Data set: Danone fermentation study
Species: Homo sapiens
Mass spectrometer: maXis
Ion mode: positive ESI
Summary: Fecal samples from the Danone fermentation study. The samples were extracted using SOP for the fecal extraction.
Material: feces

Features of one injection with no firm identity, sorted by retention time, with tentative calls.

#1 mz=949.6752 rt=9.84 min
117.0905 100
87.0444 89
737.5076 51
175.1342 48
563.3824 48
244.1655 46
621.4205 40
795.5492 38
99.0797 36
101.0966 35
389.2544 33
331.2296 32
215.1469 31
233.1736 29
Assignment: Small ions: 101.0966 C6H13O+, 87.0444 C4H7O2+.

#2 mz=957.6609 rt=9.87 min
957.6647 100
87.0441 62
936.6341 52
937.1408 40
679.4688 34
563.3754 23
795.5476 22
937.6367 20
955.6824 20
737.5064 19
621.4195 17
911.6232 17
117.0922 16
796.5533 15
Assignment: Small ions: 87.0441 C4H7O2+.

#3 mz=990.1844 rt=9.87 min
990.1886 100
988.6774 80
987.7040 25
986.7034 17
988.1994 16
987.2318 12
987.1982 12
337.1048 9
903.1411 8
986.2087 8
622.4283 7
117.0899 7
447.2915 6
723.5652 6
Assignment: No annotation.

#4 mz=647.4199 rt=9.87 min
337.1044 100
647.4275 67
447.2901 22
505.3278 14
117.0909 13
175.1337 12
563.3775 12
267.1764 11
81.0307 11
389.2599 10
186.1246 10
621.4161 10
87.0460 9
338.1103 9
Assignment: Small ions: 117.0909 C6H13O2+.

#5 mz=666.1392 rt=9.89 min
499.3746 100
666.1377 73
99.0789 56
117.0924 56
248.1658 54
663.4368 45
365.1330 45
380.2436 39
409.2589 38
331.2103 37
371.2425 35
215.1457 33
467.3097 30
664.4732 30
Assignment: Reads as inorganic or metal-containing ion. This scan alone may not settle the call. (p = 0.74)

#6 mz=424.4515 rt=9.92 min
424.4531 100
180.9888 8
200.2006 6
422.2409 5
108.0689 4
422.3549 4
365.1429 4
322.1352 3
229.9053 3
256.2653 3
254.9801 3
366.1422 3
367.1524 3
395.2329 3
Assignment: Ion formula probably C28H58NO+. This scan alone may not settle the call.

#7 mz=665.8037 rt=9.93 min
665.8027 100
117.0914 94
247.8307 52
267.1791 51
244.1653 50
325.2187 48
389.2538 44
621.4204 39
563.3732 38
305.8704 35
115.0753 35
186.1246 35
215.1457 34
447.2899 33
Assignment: Reads as inorganic or metal-containing ion. This scan alone may not settle the call. (p = 0.75)

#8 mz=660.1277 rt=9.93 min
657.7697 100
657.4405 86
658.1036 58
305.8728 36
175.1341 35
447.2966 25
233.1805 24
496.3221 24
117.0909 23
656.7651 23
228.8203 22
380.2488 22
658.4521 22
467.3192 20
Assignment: Small ions: 117.0909 C6H13O2+.

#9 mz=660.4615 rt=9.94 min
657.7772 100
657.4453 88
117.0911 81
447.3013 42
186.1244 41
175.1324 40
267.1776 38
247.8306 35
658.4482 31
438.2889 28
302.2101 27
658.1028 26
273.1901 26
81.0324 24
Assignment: Small ions: 117.0911 C6H13O2+.

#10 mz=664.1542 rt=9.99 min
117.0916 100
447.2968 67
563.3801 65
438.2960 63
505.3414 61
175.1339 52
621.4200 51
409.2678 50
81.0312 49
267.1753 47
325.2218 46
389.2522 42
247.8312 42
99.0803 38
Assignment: Small ions: 117.0916 C6H13O2+.

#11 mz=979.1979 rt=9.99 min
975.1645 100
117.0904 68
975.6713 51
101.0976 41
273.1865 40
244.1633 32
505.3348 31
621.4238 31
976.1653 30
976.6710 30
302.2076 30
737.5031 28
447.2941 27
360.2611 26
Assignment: No annotation.

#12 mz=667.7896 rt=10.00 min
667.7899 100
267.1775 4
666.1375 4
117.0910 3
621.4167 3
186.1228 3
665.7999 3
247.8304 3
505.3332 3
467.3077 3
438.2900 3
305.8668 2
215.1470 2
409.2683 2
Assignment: Reads as inorganic or metal-containing ion. This scan alone may not settle the call. (p = 0.78)

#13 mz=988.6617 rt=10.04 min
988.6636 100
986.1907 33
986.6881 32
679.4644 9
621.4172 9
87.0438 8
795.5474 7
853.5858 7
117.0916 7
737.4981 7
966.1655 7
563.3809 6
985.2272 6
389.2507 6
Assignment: Small ions: 117.0916 C6H13O2+, 87.0438 C4H7O2+.

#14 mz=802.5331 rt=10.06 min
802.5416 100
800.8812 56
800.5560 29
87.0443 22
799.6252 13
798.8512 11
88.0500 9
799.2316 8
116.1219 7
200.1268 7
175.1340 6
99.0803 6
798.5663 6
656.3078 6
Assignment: Small ions: 87.0443 C4H7O2+.

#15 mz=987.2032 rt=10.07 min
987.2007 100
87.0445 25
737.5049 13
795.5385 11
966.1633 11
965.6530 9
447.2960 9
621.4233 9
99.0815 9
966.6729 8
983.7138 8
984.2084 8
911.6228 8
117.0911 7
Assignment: Small ions: 117.0911 C6H13O2+, 87.0445 C4H7O2+.

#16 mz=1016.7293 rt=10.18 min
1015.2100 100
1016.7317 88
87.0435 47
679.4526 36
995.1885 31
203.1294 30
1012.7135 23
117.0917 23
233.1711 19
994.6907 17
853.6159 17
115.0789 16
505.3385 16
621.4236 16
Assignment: Small ions: 117.0917 C6H13O2+, 87.0435 C4H7O2+.

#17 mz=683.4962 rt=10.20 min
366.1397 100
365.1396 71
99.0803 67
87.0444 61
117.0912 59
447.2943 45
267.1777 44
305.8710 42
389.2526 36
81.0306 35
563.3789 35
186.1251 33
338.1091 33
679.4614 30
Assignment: Small ions: 117.0912 C6H13O2+, 87.0444 C4H7O2+.

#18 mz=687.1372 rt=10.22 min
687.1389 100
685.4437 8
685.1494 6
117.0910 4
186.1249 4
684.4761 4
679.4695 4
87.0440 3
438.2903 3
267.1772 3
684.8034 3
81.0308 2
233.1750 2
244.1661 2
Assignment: Small ions: 117.0910 C6H13O2+, 87.0440 C4H7O2+.

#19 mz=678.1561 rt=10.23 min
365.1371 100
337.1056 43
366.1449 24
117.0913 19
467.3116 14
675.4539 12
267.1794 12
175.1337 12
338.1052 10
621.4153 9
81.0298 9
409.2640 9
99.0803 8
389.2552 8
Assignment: Small ions: 117.0913 C6H13O2+.

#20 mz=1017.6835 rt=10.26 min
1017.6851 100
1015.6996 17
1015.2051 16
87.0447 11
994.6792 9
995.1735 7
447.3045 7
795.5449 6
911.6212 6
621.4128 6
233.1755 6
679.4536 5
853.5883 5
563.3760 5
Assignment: Small ions: 87.0447 C4H7O2+.

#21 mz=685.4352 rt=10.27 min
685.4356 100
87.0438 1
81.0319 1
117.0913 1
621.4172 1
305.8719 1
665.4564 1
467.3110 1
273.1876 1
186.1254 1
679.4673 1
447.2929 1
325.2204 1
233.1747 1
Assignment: Ion formula probably C42H63NaO4P+. Another ion of the same compound would help confirm this.

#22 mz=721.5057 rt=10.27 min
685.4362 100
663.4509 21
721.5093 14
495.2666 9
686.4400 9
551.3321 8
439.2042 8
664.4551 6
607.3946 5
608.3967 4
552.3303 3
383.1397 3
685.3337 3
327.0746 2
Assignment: Ion formula probably C44H70N2O4P+. Another ion of the same compound would help confirm this. Much of the strong signal is not assigned to this ion.

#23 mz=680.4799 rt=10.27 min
663.4521 100 C42H64O4P+
551.3257 55 C34H48O4P+
495.2641 54 C30H40O4P+
664.4560 46
439.2030 45 C26H32O4P+
607.3867 40 C38H56O4P+
327.0768 26 C18H16O4P+
383.1405 24 C22H24O4P+
552.3334 20 C34H49O4P+•
365.1347 17
496.2686 17
608.3980 15 C38H57O4P+•
440.2065 14
117.0923 14
Assignment: [M+NH4]+ of C42H63O4P, probably Tris(2,4-di-tert-butylphenyl)phosphate, CC(C)(C)c1ccc(OP(=O)(Oc2ccc(C(C)(C)C)cc2C(C)(C)C)Oc2ccc(C(C)(C)C)cc2C(C)(C)C)c(C(C)(C)C)c1. Class: Organic phosphoric acids and derivatives. (p = 0.73).
Ranked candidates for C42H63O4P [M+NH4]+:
  Tris(2,4-di-tert-butylphenyl)phosphate, CC(C)(C)c1ccc(OP(=O)(Oc2ccc(C(C)(C)C)cc2C(C)(C)C)Oc2ccc(C(C)(C)C)cc2C(C)(C)C)c(C(C)(C)C)c1: 73%
  none of these: 27%

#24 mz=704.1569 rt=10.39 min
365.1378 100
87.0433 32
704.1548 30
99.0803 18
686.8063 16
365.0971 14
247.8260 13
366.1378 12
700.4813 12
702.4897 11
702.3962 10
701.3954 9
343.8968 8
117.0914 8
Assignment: Small ions: 117.0914 C6H13O2+, 87.0433 C4H7O2+.

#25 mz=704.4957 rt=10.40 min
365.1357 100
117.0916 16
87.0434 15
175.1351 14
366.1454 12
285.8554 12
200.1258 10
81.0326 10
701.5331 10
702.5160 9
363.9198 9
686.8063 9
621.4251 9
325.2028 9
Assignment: Small ions: 117.0916 C6H13O2+, 87.0434 C4H7O2+.

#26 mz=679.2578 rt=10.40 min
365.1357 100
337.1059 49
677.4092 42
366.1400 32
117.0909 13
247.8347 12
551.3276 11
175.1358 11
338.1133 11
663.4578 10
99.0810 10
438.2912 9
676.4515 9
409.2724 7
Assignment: Small ions: 117.0909 C6H13O2+, 99.0810 C6H11O+.

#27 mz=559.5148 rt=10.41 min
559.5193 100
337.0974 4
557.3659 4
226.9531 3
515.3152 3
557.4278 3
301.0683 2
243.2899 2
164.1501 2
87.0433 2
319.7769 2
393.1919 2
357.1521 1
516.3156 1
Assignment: The ion is C34H68N2NaO2+. Another ion of the same compound would help confirm this.

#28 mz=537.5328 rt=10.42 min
282.2797 100 C18H36NO+
537.5322 39 C34H69N2O2+ (precursor)
283.2847 25
299.3025 17
281.2904 6
300.3141 5
310.3136 4
468.9949 3
159.9723 3
158.0403 3
477.3600 2
524.3381 2
282.2248 2
101.0712 2
Assignment: Tentatively N-[2-(hexadecanoylamino)ethyl]hexadecanamide, CCCCCCCCCCCCCCCC(=O)NCCNC(=O)CCCCCCCCCCCCCCC or a related isomer (C34H68N2O2, [M+H]+). This scan alone may not settle the call. (p = 0.69).
Ranked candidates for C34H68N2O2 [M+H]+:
  N-[2-(hexadecanoylamino)ethyl]hexadecanamide, CCCCCCCCCCCCCCCC(=O)NCCNC(=O)CCCCCCCCCCCCCCC: 69%
  none of these: 31%

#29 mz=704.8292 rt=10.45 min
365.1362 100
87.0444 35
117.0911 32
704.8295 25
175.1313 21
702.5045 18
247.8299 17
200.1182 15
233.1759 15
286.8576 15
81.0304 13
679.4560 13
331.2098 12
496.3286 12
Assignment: Small ions: 117.0911 C6H13O2+, 87.0444 C4H7O2+.
